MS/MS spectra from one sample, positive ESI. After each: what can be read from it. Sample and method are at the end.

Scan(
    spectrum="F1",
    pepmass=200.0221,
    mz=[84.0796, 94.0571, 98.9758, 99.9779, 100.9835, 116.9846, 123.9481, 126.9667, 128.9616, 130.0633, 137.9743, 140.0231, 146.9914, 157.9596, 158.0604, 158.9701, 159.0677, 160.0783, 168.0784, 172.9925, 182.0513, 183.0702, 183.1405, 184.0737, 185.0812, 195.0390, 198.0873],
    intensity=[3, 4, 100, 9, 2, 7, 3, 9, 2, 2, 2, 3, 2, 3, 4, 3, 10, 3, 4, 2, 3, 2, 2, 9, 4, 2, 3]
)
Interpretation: Likely calcium adduct ion: CaC6H10NO4+. It comes off at 3.6 min.

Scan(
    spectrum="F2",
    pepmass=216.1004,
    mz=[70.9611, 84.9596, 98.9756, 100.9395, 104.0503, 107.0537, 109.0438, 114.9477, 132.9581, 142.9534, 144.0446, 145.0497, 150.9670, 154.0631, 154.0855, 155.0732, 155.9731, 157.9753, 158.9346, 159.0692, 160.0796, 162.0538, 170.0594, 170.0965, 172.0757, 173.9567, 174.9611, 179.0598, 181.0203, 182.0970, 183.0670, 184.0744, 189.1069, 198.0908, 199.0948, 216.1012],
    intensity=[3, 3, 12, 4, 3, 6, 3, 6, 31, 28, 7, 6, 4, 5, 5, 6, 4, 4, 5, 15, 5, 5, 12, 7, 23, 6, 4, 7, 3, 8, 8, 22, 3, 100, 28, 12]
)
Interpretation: Ion C13H14NO2+, likely [M+H]+ of C13H13NO2; structure open. It comes off at 3.6 min.

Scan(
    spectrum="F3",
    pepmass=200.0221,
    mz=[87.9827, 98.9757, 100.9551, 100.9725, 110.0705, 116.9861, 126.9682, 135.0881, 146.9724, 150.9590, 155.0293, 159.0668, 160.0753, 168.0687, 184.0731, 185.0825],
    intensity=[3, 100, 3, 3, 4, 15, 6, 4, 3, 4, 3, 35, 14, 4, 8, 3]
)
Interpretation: Likely inorganic or metal-containing ion. It comes off at 3.7 min.

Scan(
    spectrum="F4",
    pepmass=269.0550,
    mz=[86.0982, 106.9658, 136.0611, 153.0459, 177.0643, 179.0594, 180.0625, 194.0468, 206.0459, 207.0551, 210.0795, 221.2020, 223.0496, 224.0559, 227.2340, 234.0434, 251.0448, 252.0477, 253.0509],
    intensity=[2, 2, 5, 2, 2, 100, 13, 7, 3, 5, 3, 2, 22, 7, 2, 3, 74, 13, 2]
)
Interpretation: Likely Phenazine-1,6-dicarboxylic acid, O=C(O)c1cccc2nc3c(C(=O)O)cccc3nc12 (C14H8N2O4, [M+H]+). It comes off at 3.7 min.
Chance of each structure for C14H8N2O4 [M+H]+: Phenazine-1,6-dicarboxylic acid, O=C(O)c1cccc2nc3c(C(=O)O)cccc3nc12 0.78; none of these 0.22

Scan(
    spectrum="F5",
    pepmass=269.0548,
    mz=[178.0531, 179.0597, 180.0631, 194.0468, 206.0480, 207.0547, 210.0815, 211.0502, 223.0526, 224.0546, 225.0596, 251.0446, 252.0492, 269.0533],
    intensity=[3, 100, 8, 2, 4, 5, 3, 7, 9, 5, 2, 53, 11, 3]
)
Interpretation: Likely Phenazine-1,6-dicarboxylic acid, O=C(O)c1cccc2nc3c(C(=O)O)cccc3nc12 (C14H8N2O4, [M+H]+). It comes off at 3.7 min.
Chance of each structure for C14H8N2O4 [M+H]+: Phenazine-1,6-dicarboxylic acid, O=C(O)c1cccc2nc3c(C(=O)O)cccc3nc12 0.78; none of these 0.22

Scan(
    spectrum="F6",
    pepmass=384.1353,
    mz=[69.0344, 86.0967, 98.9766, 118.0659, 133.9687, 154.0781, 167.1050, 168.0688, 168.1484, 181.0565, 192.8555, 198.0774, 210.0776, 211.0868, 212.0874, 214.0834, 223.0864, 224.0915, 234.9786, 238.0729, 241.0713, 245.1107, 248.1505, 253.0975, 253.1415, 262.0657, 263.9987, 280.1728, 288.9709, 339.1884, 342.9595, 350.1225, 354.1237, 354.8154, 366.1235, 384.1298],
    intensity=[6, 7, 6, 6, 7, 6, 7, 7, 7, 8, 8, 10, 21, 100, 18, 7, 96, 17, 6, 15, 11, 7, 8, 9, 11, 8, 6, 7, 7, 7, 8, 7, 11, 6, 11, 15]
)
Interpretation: Neutral losses: CH2O to 354.1237. Small ions: 168.1484 C9H18N3+, 86.0967 C5H12N+. It comes off at 3.8 min.

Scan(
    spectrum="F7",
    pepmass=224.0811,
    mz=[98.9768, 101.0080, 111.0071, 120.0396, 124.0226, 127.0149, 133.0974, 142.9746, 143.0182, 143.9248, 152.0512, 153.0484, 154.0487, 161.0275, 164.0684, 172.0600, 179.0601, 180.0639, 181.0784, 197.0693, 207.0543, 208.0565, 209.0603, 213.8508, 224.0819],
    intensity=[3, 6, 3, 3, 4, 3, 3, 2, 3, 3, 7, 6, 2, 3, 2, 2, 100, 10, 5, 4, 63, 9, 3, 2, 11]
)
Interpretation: Likely phenazine-1-carboxamide, NC(=O)c1cccc2nc3ccccc3nc12 (C13H9N3O, [M+H]+). Likely class: Diazanaphthalenes. This scan alone may not settle the call. It comes off at 3.8 min.
Chance of each structure for C13H9N3O [M+H]+: phenazine-1-carboxamide, NC(=O)c1cccc2nc3ccccc3nc12 0.73; none of these 0.27

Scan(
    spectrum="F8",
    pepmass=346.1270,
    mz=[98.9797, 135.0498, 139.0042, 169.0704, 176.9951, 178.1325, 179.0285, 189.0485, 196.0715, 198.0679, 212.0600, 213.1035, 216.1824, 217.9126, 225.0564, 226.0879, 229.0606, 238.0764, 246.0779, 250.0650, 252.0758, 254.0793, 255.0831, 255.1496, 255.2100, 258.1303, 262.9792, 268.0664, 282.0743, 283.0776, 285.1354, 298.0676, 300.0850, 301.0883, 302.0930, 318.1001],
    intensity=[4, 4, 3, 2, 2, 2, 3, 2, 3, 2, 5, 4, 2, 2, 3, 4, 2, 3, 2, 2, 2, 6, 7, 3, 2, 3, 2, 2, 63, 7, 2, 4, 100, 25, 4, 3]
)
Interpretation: Ion formula probably C18H20NO6+. This scan alone may not settle the call. It comes off at 3.8 min.

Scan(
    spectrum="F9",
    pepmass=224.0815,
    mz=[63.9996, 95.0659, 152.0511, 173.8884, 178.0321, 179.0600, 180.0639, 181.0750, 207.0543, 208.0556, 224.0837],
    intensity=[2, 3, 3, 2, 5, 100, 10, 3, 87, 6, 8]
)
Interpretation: Likely phenazine-1-carboxamide, NC(=O)c1cccc2nc3ccccc3nc12 (C13H9N3O, [M+H]+). Likely class: Diazanaphthalenes. This scan alone may not settle the call. It comes off at 3.9 min.
Chance of each structure for C13H9N3O [M+H]+: phenazine-1-carboxamide, NC(=O)c1cccc2nc3ccccc3nc12 0.73; none of these 0.27

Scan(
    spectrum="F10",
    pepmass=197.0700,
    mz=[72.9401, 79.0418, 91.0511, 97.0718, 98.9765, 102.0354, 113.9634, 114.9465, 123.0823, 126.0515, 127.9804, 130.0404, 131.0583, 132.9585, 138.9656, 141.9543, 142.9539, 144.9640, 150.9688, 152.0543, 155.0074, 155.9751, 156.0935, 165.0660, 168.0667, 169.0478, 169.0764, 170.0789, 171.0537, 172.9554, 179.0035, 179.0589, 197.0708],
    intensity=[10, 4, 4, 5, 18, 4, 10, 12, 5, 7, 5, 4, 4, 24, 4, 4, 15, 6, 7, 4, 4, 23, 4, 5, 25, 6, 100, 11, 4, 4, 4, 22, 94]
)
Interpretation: Ion C12H9N2O+, likely [M+H]+ of C12H8N2O; structure open. It comes off at 3.9 min.

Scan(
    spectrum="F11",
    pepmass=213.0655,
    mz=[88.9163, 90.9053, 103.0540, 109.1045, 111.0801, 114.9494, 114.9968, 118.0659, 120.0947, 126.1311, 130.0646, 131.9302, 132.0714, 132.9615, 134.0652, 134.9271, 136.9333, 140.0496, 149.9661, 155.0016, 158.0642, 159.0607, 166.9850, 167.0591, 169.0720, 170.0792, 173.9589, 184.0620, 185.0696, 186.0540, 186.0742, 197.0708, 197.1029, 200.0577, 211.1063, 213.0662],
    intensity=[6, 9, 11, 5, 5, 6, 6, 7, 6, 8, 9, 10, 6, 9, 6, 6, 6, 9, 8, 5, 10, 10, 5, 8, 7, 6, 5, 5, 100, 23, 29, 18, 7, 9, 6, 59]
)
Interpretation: [M+H]+ of C12H8N2O2; best candidate, uncertain: 2-Amino-3H-phenoxazin-3-one, Nc1cc2nc3ccccc3oc-2cc1=O. It comes off at 4.0 min.
Chance of each structure for C12H8N2O2 [M+H]+: 2-Amino-3H-phenoxazin-3-one, Nc1cc2nc3ccccc3oc-2cc1=O 0.56; 6-aminophenoxazin-3-one, Nc1cccc2nc3ccc(=O)cc-3oc12 0.06; 7-aminophenoxazin-3-one, Nc1ccc2nc3ccc(=O)cc-3oc2c1 0.03; none of these 0.35

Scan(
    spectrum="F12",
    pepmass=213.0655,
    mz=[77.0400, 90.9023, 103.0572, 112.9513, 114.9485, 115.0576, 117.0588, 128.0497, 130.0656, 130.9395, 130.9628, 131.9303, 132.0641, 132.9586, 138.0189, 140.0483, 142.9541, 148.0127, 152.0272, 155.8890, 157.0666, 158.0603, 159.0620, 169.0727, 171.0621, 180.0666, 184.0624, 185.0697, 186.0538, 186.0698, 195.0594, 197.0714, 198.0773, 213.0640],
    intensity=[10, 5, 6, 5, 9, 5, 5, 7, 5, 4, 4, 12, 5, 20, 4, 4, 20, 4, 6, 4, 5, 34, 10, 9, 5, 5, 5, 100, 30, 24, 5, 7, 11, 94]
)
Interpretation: [M+H]+ of C12H8N2O2; best candidate, uncertain: 2-Amino-3H-phenoxazin-3-one, Nc1cc2nc3ccccc3oc-2cc1=O. It comes off at 4.0 min.
Chance of each structure for C12H8N2O2 [M+H]+: 2-Amino-3H-phenoxazin-3-one, Nc1cc2nc3ccccc3oc-2cc1=O 0.56; 6-aminophenoxazin-3-one, Nc1cccc2nc3ccc(=O)cc-3oc12 0.07; none of these 0.37

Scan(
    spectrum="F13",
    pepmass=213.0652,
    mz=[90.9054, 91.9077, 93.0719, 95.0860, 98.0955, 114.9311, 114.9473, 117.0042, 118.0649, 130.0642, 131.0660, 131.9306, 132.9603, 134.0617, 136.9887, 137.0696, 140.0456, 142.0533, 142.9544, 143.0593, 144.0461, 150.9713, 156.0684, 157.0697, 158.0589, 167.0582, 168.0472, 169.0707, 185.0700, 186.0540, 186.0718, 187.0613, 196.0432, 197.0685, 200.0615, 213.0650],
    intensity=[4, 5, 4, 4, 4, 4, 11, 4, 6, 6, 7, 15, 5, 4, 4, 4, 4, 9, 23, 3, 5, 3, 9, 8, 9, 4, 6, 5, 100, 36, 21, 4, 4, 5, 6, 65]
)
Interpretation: [M+H]+ of C12H8N2O2; best candidate, uncertain: 2-Amino-3H-phenoxazin-3-one, Nc1cc2nc3ccccc3oc-2cc1=O. It comes off at 4.0 min.
Chance of each structure for C12H8N2O2 [M+H]+: 2-Amino-3H-phenoxazin-3-one, Nc1cc2nc3ccccc3oc-2cc1=O 0.56; 6-aminophenoxazin-3-one, Nc1cccc2nc3ccc(=O)cc-3oc12 0.06; none of these 0.38

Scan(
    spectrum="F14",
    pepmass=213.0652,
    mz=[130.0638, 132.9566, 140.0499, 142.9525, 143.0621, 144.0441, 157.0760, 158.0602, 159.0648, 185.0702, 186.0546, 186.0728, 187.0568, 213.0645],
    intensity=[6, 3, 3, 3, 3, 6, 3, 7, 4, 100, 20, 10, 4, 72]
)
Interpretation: Likely 2-Amino-3H-phenoxazin-3-one, Nc1cc2nc3ccccc3oc-2cc1=O (C12H8N2O2, [M+H]+). It comes off at 4.2 min.
Chance of each structure for C12H8N2O2 [M+H]+: 2-Amino-3H-phenoxazin-3-one, Nc1cc2nc3ccccc3oc-2cc1=O 0.89; none of these 0.11

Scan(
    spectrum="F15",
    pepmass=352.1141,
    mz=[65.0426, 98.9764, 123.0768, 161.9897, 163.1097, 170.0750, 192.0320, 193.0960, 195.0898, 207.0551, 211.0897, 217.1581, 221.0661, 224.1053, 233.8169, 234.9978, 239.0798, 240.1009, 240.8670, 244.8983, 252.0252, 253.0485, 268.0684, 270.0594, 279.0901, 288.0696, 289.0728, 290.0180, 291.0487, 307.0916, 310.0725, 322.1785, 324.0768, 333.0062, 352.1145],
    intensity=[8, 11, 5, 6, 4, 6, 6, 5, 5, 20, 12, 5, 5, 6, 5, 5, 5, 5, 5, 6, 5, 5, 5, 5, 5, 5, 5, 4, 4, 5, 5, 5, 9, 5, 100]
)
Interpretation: Ion formula probably C18H19NNaO5+. This scan alone may not settle the call. It comes off at 4.2 min.

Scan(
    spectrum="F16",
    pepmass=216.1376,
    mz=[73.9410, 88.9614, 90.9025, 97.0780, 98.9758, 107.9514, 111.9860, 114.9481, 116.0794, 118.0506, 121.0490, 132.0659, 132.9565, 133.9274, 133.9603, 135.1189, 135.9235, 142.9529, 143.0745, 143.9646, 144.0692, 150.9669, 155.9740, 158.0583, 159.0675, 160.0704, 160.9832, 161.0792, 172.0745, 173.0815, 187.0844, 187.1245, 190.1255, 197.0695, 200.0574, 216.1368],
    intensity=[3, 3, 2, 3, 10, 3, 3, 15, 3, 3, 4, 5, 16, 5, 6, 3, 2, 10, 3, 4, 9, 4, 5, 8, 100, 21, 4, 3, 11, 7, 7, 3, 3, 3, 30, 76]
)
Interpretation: Ion C14H18NO+, likely [M+H]+ of C14H17NO; structure open. This scan alone may not settle the call. It comes off at 4.2 min.
Chance of each structure for C14H17NO [M+H]+: Pseudane V, CCCCCc1cc(=O)c2ccccc2[nH]1 0.33; 2-isopentylquinoline-4-one, CC(C)CCc1cc(=O)c2ccccc2[nH]1 0.06; none of these 0.61

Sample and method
Organism: Pseudomonas aeruginosa
Instrument: impact
Study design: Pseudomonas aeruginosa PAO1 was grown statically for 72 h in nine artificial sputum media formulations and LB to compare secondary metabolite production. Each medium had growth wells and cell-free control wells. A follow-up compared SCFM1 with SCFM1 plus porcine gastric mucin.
Time: 72 h
Porcine gastric mucin % w/v: 0.5
Strain: PAO1
Medium: SCFM2 artificial sputum medium
Setting: static 24-well plate, 37 C
Study: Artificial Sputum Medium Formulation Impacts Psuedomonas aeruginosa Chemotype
